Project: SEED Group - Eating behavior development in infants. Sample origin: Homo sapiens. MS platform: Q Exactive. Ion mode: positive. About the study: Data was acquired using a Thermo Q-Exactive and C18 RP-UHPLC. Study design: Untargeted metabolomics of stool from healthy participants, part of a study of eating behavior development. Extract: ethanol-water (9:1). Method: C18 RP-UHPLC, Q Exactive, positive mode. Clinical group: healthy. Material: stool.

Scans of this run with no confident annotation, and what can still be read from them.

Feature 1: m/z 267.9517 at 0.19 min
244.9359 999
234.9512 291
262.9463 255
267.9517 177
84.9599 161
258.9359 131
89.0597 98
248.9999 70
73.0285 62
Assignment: Likely inorganic or metal-containing ion. (p = 0.80)

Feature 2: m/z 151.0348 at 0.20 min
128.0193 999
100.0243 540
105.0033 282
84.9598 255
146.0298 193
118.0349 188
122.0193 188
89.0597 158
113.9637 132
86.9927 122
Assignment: Likely magnesium adduct ion: MgC5H7N2O2+. A better scan would help confirm this. (p = 0.77)

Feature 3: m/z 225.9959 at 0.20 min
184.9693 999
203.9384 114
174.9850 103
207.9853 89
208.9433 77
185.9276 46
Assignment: Likely inorganic or metal-containing ion. (p = 0.80)

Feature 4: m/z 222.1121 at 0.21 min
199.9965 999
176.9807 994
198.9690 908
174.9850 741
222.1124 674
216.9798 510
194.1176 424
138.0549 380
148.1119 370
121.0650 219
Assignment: Ion formula probably C12H16NO3+. A better scan would help confirm this. Much of the strong signal is not assigned to this ion.

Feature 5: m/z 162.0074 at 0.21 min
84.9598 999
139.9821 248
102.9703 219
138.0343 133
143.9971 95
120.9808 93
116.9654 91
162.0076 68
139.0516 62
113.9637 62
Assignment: Likely inorganic or metal-containing ion. (p = 0.80)

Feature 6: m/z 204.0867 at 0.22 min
126.0550 999 C6H8NO2+ loss of C2H6O3
138.0549 546 C7H8NO2+ loss of CH6O3
84.0445 504 C4H6NO+
144.0655 242 C6H10NO3+ loss of C2H4O2
163.9402 155
60.0448 152 C2H6NO+
186.0756 110 C8H12NO4+ loss of H2O
84.9598 103
185.1366 101
98.0599 96 C5H8NO+
Assignment: [M+H-H2O]+ of C8H15NO6; probably N-acetylglucosamine, CC(=O)NC1C(O)OC(CO)C(O)C1O or a near isomer. Likely class: Organooxygen compounds. (p = 0.76).
Candidates for C8H15NO6 [M+H-H2O]+, with the chance of each: N-acetylglucosamine, CC(=O)NC1C(O)OC(CO)C(O)C1O (0.22) | N-Acetyl-D-Mannosamine, CC(=O)NC(C=O)C(O)C(O)C(O)CO (0.05) | not listed (0.73)

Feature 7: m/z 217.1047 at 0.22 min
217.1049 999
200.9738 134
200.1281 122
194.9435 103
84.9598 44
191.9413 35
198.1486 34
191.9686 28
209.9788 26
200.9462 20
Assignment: Likely inorganic or metal-containing ion. A better scan would help confirm this. (p = 0.78)

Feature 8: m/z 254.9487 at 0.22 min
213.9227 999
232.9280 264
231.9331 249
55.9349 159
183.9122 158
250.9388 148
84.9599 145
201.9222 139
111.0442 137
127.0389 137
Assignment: Likely inorganic or metal-containing ion. (p = 0.80)

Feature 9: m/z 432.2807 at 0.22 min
89.0598 999 C4H9O2+ (*CCOCCO)
133.0860 551
177.1122 137 C8H17O4+ (*CCOCCOCCOCCO)
415.2528 103 C18H39O10+ loss of NH3
391.8251 53
Assignment: Likely Nonaethylene glycol, OCCOCCOCCOCCOCCOCCOCCOCCOCCO (C18H38O10, [M+NH4]+). Likely class: Organooxygen compounds. (p = 0.86).
Candidates for C18H38O10 [M+NH4]+, with the chance of each: Nonaethylene glycol, OCCOCCOCCOCCOCCOCCOCCOCCOCCO (0.86) | not listed (0.14)

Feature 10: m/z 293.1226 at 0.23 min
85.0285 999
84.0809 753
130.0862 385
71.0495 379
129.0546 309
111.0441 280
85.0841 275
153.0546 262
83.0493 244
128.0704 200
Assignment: Small ions: 130.0862 C6H12NO2+, 129.0546 C6H9O3+, 111.0441 C6H7O2+, 85.0285 C4H5O2+, 84.0809 C5H10N+, 83.0493 C5H7O+, 71.0495 C4H7O+.

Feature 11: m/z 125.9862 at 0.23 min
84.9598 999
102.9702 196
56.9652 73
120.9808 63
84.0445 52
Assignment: Likely calcium adduct ion: CaC3H4NO2+. (p = 0.65)

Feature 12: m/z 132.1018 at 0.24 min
86.0965 999 C5H12N+ loss of CH2O2
70.0654 739 C4H8N+ loss of C2H6O2
85.0842 517
116.0706 336 C5H10NO2+ loss of CH4
84.0809 314 C5H10N+ loss of CH4O2
85.0478 123
74.0239 121 C2H4NO2+ loss of C4H10
84.0445 116 C4H6NO+ loss of C2H8O
72.9374 104
122.0192 87
Assignment: [M+H]+ of C6H13NO2; a weak lead is Leucine, CC(C)CC(N)C(=O)O or something close to it. Likely class: Carboxylic acids and derivatives. (p = 0.52).
Candidates for C6H13NO2 [M+H]+, with the chance of each: Leucine, CC(C)CC(N)C(=O)O (0.52) | Isoleucine, CCC(C)C(N)C(=O)O (0.10) | not listed (0.38)

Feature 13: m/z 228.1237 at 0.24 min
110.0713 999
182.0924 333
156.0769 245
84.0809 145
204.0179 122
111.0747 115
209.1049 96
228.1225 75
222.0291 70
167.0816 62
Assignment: Ion formula probably C11H18NO4+. A better scan would help confirm this.

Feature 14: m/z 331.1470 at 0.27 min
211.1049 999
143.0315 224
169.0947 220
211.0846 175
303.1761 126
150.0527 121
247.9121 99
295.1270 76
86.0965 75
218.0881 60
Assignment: Mass differences fit C6H10O5 to 169.0947. Small ions: 86.0965 C5H12N+.

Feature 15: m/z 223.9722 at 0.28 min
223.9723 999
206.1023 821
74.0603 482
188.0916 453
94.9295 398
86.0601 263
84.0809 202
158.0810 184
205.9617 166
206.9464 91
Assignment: Mass differences fit NH3 to 206.9464, H2O to 205.9617, C5H7NO3 to 94.9295.
